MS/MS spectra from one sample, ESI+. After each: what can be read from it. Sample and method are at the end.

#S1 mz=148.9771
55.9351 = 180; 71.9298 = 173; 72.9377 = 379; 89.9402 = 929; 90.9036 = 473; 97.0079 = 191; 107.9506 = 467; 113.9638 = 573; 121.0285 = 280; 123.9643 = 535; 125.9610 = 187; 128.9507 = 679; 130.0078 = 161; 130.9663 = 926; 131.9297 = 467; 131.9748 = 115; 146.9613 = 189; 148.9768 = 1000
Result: Reads as inorganic or metal-containing ion. Estimated probability 0.80. RT 359 s.

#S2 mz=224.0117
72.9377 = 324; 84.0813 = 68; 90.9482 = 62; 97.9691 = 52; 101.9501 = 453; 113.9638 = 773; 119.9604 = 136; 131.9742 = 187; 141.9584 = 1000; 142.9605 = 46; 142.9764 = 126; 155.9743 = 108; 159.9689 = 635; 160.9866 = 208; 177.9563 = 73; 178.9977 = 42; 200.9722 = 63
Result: Reads as inorganic or metal-containing ion. Estimated probability 0.80. RT 362 s.

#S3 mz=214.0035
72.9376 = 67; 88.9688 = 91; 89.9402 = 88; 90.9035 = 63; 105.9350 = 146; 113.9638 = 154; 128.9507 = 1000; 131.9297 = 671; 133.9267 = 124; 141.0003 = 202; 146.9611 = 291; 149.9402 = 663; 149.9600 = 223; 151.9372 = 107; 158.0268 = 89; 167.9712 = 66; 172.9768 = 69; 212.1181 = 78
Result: Reads as inorganic or metal-containing ion. Estimated probability 0.80. RT 361 s.

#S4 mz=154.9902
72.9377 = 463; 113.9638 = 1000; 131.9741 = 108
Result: Reads as inorganic or metal-containing ion. Estimated probability 0.80. RT 360 s.

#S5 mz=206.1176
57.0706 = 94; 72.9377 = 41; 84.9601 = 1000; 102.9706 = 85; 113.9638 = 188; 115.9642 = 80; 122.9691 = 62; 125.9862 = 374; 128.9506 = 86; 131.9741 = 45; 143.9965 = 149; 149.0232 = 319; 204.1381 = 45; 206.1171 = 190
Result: Reads as calcium adduct ion (CaC6H20N3O2+). Estimated probability 0.56. RT 361 s.

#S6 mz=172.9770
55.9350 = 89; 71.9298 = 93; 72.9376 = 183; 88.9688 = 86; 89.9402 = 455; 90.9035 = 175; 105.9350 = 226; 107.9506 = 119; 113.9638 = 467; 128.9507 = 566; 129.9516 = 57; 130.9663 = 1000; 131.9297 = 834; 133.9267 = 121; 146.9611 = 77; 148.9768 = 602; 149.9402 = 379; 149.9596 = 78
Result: Reads as inorganic or metal-containing ion. Estimated probability 0.80. RT 362 s.

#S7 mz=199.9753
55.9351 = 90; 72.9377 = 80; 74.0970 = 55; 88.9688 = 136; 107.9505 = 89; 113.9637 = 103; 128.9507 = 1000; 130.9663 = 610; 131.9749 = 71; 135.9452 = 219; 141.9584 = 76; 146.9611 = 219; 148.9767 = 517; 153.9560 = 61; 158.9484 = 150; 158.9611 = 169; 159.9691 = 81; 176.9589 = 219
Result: Reads as inorganic or metal-containing ion. Estimated probability 0.80. RT 359 s.

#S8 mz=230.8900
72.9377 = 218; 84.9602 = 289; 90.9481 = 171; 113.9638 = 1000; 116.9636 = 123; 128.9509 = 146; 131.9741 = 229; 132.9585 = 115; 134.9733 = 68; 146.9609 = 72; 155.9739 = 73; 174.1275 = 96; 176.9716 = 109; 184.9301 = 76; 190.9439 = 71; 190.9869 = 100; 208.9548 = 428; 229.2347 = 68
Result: Reads as inorganic or metal-containing ion. Estimated probability 0.80. RT 359 s.

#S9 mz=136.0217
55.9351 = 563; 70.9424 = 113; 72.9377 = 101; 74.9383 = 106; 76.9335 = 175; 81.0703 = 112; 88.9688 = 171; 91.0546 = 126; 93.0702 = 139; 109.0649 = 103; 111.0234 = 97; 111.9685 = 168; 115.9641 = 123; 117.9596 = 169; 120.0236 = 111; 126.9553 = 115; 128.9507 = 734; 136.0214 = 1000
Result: Not annotated. RT 362 s.

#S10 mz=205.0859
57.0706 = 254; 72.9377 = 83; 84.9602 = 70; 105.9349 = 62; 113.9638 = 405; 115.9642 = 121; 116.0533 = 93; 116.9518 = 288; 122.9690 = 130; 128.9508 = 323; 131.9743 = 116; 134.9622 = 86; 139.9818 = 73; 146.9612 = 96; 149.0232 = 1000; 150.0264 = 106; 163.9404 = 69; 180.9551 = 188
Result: Ion formula probably C12H13O3+. Much of the strong signal is not assigned to this ion. RT 363 s.

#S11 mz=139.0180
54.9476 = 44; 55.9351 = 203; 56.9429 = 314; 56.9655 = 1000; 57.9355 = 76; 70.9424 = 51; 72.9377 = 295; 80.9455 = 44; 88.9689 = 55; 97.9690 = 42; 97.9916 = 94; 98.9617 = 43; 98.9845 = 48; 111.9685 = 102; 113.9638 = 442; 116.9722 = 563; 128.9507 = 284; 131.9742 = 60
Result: Reads as inorganic or metal-containing ion. Estimated probability 0.80. RT 360 s.

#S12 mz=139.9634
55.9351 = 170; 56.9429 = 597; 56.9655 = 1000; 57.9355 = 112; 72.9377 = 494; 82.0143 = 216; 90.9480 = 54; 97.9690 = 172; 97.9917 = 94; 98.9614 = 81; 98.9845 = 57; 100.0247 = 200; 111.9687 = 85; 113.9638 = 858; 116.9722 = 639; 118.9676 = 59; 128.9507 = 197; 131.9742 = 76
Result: Reads as inorganic or metal-containing ion. Estimated probability 0.80. RT 360 s.

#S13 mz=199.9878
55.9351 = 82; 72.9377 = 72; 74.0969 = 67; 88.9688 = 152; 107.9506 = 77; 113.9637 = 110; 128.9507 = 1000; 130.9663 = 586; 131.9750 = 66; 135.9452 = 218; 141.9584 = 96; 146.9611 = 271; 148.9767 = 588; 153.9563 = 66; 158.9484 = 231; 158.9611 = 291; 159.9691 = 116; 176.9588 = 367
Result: Reads as inorganic or metal-containing ion. Estimated probability 0.80. RT 360 s.

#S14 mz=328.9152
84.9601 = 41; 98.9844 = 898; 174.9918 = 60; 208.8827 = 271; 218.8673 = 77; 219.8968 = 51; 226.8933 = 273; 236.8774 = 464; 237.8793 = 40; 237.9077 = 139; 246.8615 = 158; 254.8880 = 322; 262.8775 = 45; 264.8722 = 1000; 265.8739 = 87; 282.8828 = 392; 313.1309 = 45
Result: Reads as inorganic or metal-containing ion. Estimated probability 0.80. RT 360 s.

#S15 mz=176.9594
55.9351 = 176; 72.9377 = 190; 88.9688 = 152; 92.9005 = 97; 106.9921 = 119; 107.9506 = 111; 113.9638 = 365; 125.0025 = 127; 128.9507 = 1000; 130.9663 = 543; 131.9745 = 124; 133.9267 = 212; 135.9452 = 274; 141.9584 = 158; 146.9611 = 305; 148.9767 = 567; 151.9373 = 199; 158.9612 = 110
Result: Reads as inorganic or metal-containing ion. Estimated probability 0.80. RT 361 s.

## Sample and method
Organism or sample type: Nelumbo nucifera
Mass spectrometer: Q Exactive
Study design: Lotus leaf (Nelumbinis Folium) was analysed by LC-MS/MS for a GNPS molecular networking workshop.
This injection: material: leaf; method: Q Exactive
Study: Workshop molecular network
Tags: Lotus leaf (Nelumbinis Folium), GNPS
Repository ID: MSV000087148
